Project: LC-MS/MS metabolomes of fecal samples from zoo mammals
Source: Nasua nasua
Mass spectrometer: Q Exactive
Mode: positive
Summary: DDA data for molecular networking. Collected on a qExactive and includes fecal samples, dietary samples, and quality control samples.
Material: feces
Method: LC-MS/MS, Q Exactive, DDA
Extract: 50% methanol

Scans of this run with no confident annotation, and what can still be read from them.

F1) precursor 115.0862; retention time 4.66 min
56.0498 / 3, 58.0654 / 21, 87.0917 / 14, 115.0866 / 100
[M+H]+ of C5H10N2O; best candidate, uncertain: 1,3-Dimethyl-2-imidazolidinone, CN1CCN(C)C1=O. Confidence 0.68.
Annotated peaks: 56.0498 C3H6N+ loss of C2H5NO | 58.0654 C3H8N+ loss of C2H3NO | 87.0917 C4H11N2+ loss of CO | 115.0866 precursor
Structure candidates for C5H10N2O [M+H]+, most likely first: 1,3-Dimethyl-2-imidazolidinone, CN1CCN(C)C1=O: 68% | 1-methylpiperazin-2-one, CN1CCNCC1=O: 7% | not listed: 25%

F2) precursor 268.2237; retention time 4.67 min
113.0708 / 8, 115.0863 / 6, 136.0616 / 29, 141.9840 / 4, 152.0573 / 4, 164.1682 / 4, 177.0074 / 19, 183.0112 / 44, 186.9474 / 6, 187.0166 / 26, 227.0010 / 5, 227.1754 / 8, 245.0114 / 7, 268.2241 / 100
Composition C14H31NNaO2+; not identified further. This ion alone may not settle the call. Some main peaks are unassigned, so the spectrum may be mixed.

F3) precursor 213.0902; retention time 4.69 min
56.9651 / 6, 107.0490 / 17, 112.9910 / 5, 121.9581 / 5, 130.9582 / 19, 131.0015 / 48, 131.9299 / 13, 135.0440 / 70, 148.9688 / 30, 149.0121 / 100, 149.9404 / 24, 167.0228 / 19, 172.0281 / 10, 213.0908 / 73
C14H13O2+; most likely C14H12O2 as [M+H]+. No structure assigned. Some main peaks are unassigned, so the spectrum may be mixed.

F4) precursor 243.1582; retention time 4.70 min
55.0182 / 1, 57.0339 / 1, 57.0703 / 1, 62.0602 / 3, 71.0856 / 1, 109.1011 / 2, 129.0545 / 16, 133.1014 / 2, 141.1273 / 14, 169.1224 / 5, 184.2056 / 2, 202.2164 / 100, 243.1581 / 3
Composition C13H23O4+; not identified further. A better scan would help confirm this. Some main peaks are unassigned, so the spectrum may be mixed.

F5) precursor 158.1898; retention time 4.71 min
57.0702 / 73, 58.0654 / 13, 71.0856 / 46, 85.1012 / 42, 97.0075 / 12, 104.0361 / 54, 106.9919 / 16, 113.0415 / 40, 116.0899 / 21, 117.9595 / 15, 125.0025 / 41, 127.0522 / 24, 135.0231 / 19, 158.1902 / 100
Composition C10H24N+; not identified further.

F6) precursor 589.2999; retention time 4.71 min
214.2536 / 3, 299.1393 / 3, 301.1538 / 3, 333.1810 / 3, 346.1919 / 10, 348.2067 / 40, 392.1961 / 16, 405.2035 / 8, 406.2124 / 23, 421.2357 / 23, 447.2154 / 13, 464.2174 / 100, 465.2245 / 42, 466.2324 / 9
C33H41N4O6+; most likely C33H40N4O6 as [M+H]+. No structure assigned. Likely class: Tetrapyrroles and derivatives. Confidence 0.85.
Annotated peaks: 346.1919 C22H24N3O+ | 348.2067 C22H26N3O+ | 392.1961 C23H26N3O3+ | 406.2124 C24H28N3O3+ | 447.2154 C28H31O5+ | 464.2174 C26H30N3O5+ | 465.2245 C26H31N3O5+• | 466.2324 C26H32N3O5+
Structure candidates for C33H40N4O6 [M+H]+, most likely first: CC=C1C(=CC2=NC(=Cc3[nH]c(CC4NC(=O)C(CC)=C4C)c(C)c3CCC(=O)O)C(CCC(=O)O)=C2C)NC(=O)C1C (in silico): 13% | not listed: 87%

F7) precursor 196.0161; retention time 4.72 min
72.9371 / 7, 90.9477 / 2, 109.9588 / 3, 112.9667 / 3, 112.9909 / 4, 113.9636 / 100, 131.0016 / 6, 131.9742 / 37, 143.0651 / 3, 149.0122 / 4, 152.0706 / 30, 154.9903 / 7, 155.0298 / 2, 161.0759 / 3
Likely iron adduct ion: FeC6H10N3O+. Confidence 0.86.

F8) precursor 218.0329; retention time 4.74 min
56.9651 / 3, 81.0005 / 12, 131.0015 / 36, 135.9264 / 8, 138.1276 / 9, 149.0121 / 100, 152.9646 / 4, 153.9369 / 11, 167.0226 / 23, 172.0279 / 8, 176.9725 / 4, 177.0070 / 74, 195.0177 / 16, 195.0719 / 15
Reads as metal adduct ion. Confidence 0.84.

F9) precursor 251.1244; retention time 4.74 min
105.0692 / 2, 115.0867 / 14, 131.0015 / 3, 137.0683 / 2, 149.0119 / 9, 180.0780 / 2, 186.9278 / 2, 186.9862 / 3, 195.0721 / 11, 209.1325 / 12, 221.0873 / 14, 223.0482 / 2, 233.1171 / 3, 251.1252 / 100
Composition C12H20NaO4+; not identified further. A better scan would help confirm this.

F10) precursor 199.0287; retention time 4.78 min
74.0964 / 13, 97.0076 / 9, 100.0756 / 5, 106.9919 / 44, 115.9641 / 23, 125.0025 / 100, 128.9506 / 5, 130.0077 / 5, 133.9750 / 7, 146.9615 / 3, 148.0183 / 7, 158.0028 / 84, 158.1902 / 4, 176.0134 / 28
Reads as inorganic or metal-containing ion. A better scan would help confirm this. Confidence 0.78.

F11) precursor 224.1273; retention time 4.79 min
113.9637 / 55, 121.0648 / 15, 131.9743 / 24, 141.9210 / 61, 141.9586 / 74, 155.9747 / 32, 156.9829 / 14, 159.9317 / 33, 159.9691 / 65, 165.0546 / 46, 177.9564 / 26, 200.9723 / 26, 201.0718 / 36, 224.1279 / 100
Best ion formula, uncertain: C12H18NO3+. The call may need more than this one scan. Some main peaks are unassigned, so the spectrum may be mixed.

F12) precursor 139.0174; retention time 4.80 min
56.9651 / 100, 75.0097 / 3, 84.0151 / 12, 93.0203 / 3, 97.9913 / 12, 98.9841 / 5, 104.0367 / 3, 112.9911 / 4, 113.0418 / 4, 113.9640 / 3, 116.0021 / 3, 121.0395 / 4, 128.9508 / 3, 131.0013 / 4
Likely calcium adduct ion: CaC4H7N2O+. Confidence 0.92.

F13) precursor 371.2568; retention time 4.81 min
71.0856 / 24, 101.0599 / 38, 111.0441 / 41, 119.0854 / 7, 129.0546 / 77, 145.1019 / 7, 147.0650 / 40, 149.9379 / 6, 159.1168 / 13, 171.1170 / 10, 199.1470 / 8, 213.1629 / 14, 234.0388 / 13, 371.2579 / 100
C24H35O3+; most likely C24H38O5 as [M+H-2H2O]+. No structure assigned. A better scan would help confirm this. Confidence 0.76.
Annotated peaks: 71.0856 C5H11+ | 101.0599 C5H9O2+ | 111.0441 C6H7O2+ | 119.0854 C9H11+ | 129.0546 C6H9O3+ | 145.1019 C11H13+ | 159.1168 C12H15+ | 171.1170 C13H15+ | 213.1629 C16H21+ | 371.2579 precursor
Structure candidates for C24H38O5 [M+H-2H2O]+, most likely first: CC(CCC(=O)O)C1CCC2C3C(O)CC4CC(O)CCC4(C)C3C=C(O)C12C: 17% | CC(CCC(=O)O)C1CC(O)C2=C3CCC4CC(O)CCC4(C)C3CC(O)C21C: 4% | not listed: 79%

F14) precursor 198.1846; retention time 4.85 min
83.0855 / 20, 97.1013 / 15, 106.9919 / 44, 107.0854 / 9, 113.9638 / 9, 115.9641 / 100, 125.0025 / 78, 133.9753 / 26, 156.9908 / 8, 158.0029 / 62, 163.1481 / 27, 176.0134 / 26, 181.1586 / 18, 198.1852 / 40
Best ion formula, uncertain: C12H24NO+. Some main peaks are unassigned, so the spectrum may be mixed.

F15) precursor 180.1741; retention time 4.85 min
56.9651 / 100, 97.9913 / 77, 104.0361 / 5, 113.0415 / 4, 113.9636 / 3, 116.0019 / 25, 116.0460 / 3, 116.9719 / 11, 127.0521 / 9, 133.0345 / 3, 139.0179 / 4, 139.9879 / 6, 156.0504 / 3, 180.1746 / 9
Best ion formula, uncertain: C12H22N+. This ion alone may not settle the call. Some main peaks are unassigned, so the spectrum may be mixed.

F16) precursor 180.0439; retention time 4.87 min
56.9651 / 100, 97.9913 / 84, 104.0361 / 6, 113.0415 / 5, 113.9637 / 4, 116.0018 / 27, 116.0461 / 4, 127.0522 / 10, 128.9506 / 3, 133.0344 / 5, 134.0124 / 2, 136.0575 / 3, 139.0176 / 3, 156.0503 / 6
Likely calcium adduct ion: CaC6H10N3O+. Confidence 0.94.

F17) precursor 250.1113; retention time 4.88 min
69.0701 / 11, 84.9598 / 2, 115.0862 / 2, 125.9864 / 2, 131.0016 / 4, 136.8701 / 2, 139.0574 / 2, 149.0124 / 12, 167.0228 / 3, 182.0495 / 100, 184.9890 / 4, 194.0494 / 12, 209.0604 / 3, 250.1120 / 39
[M+H]+ of C11H15N5S; best candidate, uncertain: N-(3-methylbut-2-enyl)-2-methylsulfanyl-7H-purin-6-amine, CSc1nc(NCC=C(C)C)c2[nH]cnc2n1. Confidence 0.59.
Annotated peaks: 69.0701 C5H9+ | 182.0495 C6H8N5S+ loss of C5H8 | 194.0494 C7H8N5S+ loss of C4H8 | 250.1120 precursor
Structure candidates for C11H15N5S [M+H]+, most likely first: N-(3-methylbut-2-enyl)-2-methylsulfanyl-7H-purin-6-amine, CSc1nc(NCC=C(C)C)c2[nH]cnc2n1: 59% | not listed: 41%

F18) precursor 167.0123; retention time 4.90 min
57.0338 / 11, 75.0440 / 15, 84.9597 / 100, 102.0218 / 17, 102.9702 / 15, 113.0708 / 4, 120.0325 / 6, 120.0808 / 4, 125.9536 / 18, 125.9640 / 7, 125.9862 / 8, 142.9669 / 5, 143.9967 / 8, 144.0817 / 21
Likely calcium adduct ion: CaC5H7N2O2+. Confidence 0.60.

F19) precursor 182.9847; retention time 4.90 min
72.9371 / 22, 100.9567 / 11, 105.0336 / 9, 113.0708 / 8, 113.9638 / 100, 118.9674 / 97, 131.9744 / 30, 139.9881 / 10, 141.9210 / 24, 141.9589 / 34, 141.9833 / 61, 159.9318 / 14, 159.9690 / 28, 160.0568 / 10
Reads as inorganic or metal-containing ion. Confidence 0.80.

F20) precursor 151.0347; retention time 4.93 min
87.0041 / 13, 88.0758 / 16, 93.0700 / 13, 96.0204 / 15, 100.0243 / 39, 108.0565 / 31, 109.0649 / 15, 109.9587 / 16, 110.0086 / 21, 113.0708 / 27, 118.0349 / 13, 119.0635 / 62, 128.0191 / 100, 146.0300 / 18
No confident formula. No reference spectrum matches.

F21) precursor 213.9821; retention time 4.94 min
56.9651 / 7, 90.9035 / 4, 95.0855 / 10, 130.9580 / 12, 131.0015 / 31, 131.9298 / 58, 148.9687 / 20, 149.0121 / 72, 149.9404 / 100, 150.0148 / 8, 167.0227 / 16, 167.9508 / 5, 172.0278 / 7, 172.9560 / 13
Reads as inorganic or metal-containing ion. Confidence 0.80.

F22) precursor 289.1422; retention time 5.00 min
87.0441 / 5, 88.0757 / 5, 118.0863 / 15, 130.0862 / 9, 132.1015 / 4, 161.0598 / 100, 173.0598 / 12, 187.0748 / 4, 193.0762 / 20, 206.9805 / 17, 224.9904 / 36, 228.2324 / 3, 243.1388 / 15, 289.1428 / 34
Losses from the precursor: CH2O2 to 243.1388. By mass alone: 130.0862 C6H12NO2+, 118.0863 C5H12NO2+. No confident formula. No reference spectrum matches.

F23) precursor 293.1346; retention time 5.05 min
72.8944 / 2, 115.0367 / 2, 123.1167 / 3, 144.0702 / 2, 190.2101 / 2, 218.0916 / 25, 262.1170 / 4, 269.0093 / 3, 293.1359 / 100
Best ion formula, uncertain: C14H22NaO5+. Confidence 0.71.
Annotated peaks: 115.0367 C3H8NaO3+ | 123.1167 C9H15+ | 218.0916 C11H15NaO3+• | 262.1170 C13H19NaO4+• | 293.1359 precursor
Structure candidates for C14H22O5 [M+Na]+, most likely first: 1-[(2S)-1,1-dimethoxypropan-2-yl]-2,4,5-trimethoxybenzene, COc1cc(OC)c(C(C)C(OC)OC)cc1OC: 39% | not listed: 61%

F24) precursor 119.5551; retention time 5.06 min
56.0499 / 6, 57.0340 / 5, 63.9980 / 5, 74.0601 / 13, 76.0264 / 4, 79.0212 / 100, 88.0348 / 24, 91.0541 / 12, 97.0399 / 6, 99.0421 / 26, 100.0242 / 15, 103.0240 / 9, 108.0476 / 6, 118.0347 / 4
No confident formula. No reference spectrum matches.

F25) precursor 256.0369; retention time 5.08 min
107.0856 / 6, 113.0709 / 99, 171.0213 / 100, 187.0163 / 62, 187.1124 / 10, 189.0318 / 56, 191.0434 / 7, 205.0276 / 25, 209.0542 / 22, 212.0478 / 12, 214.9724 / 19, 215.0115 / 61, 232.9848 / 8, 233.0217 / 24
Losses from the precursor: CO2 to 212.0478. By mass alone: 113.0709 C5H9N2O+, 107.0856 C8H11+. No confident formula. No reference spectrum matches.

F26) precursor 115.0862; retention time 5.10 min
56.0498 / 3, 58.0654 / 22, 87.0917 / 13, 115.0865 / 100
[M+H]+ of C5H10N2O; best candidate, uncertain: 1,3-Dimethyl-2-imidazolidinone, CN1CCN(C)C1=O. Confidence 0.68.
Annotated peaks: 56.0498 C3H6N+ loss of C2H5NO | 58.0654 C3H8N+ loss of C2H3NO | 87.0917 C4H11N2+ loss of CO | 115.0865 precursor
Structure candidates for C5H10N2O [M+H]+, most likely first: 1,3-Dimethyl-2-imidazolidinone, CN1CCN(C)C1=O: 68% | 1-methylpiperazin-2-one, CN1CCNCC1=O: 7% | not listed: 25%

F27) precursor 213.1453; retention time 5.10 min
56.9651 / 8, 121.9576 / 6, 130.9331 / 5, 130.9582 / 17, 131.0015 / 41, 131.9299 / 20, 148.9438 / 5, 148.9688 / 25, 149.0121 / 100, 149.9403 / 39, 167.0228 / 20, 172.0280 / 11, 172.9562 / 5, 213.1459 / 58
Reads as inorganic or metal-containing ion. A better scan would help confirm this. Confidence 0.77.

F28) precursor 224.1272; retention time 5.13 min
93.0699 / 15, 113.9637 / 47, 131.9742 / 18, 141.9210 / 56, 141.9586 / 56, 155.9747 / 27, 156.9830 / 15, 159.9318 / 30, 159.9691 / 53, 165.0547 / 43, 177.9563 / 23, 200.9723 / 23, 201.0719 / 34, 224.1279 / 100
Best ion formula, uncertain: C12H18NO3+. The call may need more than this one scan. Some main peaks are unassigned, so the spectrum may be mixed.

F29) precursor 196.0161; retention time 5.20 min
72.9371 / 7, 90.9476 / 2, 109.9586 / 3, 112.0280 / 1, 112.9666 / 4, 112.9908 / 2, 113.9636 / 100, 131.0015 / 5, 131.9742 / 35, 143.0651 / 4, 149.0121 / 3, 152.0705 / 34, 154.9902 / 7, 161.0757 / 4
Likely iron adduct ion: FeC6H10N3O+. Confidence 0.86.
